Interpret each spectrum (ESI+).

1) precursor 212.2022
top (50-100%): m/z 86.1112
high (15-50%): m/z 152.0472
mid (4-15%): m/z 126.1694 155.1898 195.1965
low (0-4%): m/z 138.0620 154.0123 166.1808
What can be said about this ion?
The ion is C13H26NO+. This scan alone may not settle the call. Some main peaks are unassigned, so the spectrum may be mixed. RT 27.7 min.

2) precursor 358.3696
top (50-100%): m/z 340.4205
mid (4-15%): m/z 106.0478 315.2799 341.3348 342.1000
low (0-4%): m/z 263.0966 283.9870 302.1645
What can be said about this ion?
Ion formula probably C22H48NO2+. Some main peaks are unassigned, so the spectrum may be mixed. RT 27.9 min.

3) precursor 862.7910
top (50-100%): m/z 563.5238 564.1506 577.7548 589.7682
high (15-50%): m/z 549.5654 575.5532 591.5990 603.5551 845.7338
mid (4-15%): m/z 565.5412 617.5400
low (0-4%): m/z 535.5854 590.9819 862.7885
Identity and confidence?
The ion is C54H104NO6+. This scan alone may not settle the call. RT 28.0 min.

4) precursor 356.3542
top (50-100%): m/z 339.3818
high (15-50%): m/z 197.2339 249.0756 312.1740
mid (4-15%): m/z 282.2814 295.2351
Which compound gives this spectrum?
The ion is C22H46NO2+. RT 27.8 min.

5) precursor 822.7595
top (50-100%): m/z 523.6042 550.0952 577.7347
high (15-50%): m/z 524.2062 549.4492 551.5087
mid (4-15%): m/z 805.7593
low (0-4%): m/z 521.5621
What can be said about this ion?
Ion formula probably C51H100NO6+. RT 27.8 min.

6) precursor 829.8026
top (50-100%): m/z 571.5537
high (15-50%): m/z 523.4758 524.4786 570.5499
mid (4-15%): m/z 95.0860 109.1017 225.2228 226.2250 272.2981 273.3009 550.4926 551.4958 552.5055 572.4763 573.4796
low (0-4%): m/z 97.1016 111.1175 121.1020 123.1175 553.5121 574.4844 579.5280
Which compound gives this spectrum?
Low-mass fragments fit 109.1017 C8H13+, 95.0860 C7H11+. No formula scored well. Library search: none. RT 27.9 min.

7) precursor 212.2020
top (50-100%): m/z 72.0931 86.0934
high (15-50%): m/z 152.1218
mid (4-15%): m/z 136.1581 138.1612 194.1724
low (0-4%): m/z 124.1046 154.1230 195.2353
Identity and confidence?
The ion is C13H26NO+. This scan alone may not settle the call. Some main peaks are unassigned, so the spectrum may be mixed. RT 27.9 min.

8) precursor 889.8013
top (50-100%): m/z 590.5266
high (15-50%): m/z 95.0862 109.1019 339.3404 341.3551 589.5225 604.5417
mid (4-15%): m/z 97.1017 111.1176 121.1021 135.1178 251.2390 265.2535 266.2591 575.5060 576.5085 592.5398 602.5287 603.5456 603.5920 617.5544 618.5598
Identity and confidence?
Ion formula probably C55H105N2O6+. This ion alone may not settle the call. (p = 0.69). RT 28.0 min.
Annotated peaks: 95.0862 C7H11+ | 97.1017 C7H13+ | 109.1019 C8H13+ | 111.1176 C8H15+ | 121.1021 C9H13+ | 135.1178 C10H15+ | 251.2390 C17H31O+ | 265.2535 C18H33O+ | 341.3551 C21H45N2O+ | 575.5060 C37H67O4+ | 589.5225 C38H69O4+ | 617.5544 C40H73O4+

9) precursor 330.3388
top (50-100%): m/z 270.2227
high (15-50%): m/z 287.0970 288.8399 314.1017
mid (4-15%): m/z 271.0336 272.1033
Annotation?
Ion formula probably C20H44NO2+. RT 28.0 min.

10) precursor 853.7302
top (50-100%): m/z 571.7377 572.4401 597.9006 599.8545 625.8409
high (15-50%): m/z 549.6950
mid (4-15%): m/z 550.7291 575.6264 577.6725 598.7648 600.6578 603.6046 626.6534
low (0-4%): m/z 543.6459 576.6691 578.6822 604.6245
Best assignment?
The ion is C53H98NaO6+. This scan alone may not settle the call. Some main peaks are unassigned, so the spectrum may be mixed. RT 27.8 min.

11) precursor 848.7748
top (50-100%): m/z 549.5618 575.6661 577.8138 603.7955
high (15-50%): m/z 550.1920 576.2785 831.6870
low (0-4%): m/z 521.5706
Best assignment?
Ion formula probably C53H102NO6+. Some main peaks are unassigned, so the spectrum may be mixed. RT 27.8 min.

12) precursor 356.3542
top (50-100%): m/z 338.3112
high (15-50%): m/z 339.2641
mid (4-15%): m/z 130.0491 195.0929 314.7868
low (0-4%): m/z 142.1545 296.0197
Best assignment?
The ion is C22H46NO2+. Some main peaks are unassigned, so the spectrum may be mixed. RT 28.1 min.

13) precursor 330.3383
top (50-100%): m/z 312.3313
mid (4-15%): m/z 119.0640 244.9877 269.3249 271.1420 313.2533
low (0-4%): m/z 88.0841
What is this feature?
Ion formula probably C20H44NO2+. RT 27.7 min.

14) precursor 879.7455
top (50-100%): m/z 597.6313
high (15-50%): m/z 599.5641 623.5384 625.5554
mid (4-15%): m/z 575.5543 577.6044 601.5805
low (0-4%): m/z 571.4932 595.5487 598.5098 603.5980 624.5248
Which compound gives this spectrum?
The ion is C55H100NaO6+. This scan alone may not settle the call. RT 27.9 min.

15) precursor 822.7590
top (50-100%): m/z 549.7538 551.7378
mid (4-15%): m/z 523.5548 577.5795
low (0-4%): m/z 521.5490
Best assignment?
Ion formula probably C51H100NO6+. RT 28.0 min.

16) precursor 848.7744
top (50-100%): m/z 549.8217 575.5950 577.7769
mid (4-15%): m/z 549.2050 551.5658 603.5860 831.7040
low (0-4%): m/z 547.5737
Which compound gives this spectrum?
Ion formula probably C53H102NO6+. Some main peaks are unassigned, so the spectrum may be mixed. RT 27.9 min.

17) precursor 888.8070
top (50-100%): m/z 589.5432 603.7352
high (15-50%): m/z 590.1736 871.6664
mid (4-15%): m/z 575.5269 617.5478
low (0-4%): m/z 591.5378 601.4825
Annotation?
The ion is C56H106NO6+. This scan alone may not settle the call. RT 28.0 min.

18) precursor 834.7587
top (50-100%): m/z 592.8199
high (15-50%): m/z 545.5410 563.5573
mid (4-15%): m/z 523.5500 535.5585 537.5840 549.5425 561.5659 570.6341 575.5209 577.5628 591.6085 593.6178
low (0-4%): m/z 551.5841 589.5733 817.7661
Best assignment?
Ion formula probably C52H100NO6+. Some main peaks are unassigned, so the spectrum may be mixed. RT 27.7 min.

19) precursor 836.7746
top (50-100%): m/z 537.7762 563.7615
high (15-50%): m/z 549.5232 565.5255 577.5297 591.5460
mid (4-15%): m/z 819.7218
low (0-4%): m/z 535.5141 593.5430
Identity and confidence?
The ion is C52H102NO6+. RT 28.0 min.

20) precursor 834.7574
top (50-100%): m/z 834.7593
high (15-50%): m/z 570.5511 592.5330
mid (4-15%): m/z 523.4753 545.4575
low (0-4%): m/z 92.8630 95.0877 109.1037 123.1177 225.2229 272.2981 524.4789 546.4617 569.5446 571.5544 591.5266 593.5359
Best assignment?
Ion formula probably C52H100NO6+. This scan alone may not settle the call. (p = 0.66). RT 27.9 min.
Annotated peaks: 225.2229 C15H29O+ | 523.4753 C33H63O4+ | 570.5511 C35H72NO4+ | 592.5330 C37H70NO4+ | 834.7593 C52H100NO6+ precursor

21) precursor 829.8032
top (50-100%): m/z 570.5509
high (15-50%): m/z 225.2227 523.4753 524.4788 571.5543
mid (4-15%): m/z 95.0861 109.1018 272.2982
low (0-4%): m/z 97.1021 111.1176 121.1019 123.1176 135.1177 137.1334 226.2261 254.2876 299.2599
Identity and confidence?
Low-mass fragments fit 109.1018 C8H13+, 95.0861 C7H11+. No formula scored well. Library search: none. RT 27.7 min.

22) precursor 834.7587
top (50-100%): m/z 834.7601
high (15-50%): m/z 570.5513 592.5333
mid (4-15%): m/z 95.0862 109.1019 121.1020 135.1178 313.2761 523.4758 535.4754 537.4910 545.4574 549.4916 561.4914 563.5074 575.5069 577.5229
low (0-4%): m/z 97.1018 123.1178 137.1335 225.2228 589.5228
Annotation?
The ion is C52H100NO6+. Likely class: Glycerolipids. (p = 0.97). RT 27.7 min.
Annotated peaks: 95.0862 C7H11+ | 97.1018 C7H13+ | 109.1019 C8H13+ | 121.1020 C9H13+ | 123.1178 C9H15+ | 135.1178 C10H15+ | 137.1335 C10H17+ | 225.2228 C15H29O+ | 313.2761 C19H37O3+ | 523.4758 C33H63O4+ | 535.4754 C34H63O4+ | 537.4910 C34H65O4+ | 549.4916 C35H65O4+ | 561.4914 C36H65O4+ | 563.5074 C36H67O4+ | 575.5069 C37H67O4+ | 577.5229 C37H69O4+ | 589.5228 C38H69O4+ | 592.5333 C37H70NO4+ | 834.7601 C52H100NO6+ precursor

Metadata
Source: Homo sapiens
Acquired on: LTQ Orbitrap Velos
Preparation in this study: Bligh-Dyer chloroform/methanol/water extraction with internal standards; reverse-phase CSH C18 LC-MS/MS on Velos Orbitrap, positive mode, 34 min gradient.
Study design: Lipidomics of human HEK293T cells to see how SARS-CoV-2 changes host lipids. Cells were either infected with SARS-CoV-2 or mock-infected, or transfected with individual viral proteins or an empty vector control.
Run details: time: 48 h; strain: HEK293T; treatment: viral protein ORF3a plasmid; material: cells
Study: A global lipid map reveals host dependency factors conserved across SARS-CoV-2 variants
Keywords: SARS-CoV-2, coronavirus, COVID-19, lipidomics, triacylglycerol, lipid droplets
